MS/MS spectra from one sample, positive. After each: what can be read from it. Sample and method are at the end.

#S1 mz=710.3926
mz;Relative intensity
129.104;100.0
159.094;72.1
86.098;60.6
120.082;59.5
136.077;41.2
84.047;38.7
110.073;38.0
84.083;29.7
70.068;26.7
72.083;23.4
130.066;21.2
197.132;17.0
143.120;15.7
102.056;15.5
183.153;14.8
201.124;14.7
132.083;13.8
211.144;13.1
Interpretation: No formula scored well. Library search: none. Retention 306 s.

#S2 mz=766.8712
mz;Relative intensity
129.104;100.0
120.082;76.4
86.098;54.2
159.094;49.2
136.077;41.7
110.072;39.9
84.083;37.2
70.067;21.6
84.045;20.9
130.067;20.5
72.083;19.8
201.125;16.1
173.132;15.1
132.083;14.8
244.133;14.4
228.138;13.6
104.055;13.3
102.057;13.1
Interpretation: By mass alone: 173.132 C13H17+, 84.045 C4H6NO+. Often a marker: 84.045 (glutamate or glutamine fragment); isomers are possible. No formula scored well. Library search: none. Retention 311 s.

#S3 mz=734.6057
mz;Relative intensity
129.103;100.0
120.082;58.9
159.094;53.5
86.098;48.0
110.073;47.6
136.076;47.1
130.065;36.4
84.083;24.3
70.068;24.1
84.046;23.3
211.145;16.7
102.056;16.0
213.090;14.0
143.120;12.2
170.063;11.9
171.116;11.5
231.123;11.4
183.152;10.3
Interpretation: No formula scored well. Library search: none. Retention 310 s.

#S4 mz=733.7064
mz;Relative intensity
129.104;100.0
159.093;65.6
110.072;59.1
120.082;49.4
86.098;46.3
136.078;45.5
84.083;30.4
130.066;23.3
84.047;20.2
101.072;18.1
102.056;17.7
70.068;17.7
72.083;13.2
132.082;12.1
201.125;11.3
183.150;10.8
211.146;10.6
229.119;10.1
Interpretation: No formula scored well. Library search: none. Retention 309 s.

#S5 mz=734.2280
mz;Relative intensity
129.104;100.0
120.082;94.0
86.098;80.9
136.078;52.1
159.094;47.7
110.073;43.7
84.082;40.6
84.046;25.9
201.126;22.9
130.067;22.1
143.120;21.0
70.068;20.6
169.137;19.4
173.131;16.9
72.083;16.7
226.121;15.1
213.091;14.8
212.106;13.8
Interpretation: No formula scored well. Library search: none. Retention 297 s.

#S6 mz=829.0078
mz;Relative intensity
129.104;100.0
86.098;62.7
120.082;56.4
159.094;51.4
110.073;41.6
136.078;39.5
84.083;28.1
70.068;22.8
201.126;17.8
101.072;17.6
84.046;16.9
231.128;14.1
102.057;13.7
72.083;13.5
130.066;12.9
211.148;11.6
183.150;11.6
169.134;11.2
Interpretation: By mass alone: 169.134 C9H17N2O+. No formula scored well. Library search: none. Retention 305 s.

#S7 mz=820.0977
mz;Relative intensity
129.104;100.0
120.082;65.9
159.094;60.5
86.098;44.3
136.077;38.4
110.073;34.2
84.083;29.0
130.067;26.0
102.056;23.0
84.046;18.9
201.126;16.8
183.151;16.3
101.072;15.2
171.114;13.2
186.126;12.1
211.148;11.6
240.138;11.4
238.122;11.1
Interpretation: By mass alone: 101.072 C4H9N2O+. No formula scored well. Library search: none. Retention 309 s.

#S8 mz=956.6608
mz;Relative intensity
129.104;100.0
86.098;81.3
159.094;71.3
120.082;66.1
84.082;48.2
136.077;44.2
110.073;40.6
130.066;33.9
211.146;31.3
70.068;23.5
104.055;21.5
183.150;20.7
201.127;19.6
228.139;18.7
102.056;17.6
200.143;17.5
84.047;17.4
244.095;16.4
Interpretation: No formula scored well. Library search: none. Retention 304 s.

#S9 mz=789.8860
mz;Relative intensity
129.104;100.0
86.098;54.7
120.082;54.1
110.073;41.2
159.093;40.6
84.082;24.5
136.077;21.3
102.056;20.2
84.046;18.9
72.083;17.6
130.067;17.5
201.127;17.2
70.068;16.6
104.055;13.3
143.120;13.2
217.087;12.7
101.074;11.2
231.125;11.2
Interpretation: No formula scored well. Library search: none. Retention 306 s.

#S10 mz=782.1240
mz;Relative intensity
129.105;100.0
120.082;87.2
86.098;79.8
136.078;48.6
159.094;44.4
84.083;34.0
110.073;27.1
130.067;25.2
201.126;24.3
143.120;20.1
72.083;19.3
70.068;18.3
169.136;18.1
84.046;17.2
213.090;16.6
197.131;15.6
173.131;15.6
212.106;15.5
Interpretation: No formula scored well. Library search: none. Retention 295 s.

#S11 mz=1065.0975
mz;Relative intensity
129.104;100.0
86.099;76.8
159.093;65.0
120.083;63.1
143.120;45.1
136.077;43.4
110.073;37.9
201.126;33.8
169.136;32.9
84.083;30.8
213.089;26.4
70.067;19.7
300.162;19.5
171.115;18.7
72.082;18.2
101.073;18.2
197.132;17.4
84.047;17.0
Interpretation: By mass alone: 72.082 C4H10N+. No formula scored well. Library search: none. Retention 294 s.

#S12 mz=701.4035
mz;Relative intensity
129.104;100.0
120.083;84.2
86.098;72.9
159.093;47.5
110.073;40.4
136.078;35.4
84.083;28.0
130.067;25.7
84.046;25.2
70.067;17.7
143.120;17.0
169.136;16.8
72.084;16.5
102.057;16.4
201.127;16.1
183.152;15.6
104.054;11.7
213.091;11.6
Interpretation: No formula scored well. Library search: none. Retention 298 s.

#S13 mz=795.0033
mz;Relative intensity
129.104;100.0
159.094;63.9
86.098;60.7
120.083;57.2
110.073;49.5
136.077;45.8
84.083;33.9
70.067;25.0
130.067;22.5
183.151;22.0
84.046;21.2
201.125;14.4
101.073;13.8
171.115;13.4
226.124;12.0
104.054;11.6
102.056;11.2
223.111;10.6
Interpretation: No formula scored well. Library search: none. Retention 310 s.

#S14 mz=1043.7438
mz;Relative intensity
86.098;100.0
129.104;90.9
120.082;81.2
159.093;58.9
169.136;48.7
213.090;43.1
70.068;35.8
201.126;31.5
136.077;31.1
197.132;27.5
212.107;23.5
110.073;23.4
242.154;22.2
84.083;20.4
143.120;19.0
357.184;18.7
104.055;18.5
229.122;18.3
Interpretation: No formula scored well. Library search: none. Retention 296 s.

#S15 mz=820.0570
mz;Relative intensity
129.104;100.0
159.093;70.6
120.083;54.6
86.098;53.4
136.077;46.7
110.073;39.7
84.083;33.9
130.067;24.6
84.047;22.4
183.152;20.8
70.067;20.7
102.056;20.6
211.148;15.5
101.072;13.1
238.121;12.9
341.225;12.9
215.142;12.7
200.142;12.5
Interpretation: By mass alone: 101.072 C4H9N2O+. No formula scored well. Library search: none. Retention 305 s.

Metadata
Sample origin: Rattus sp.
MS platform: maXis
Preparation in this study: C18 reversed-phase UHPLC with Bruker maXis Impact, positive polarity LC-MS/MS.
Material: pelvic floor muscle
Data set: Rat Pelvic Floor Muscles Test Dataset Upload 2
Keywords: rat, pelvic floor muscles, pregnancy
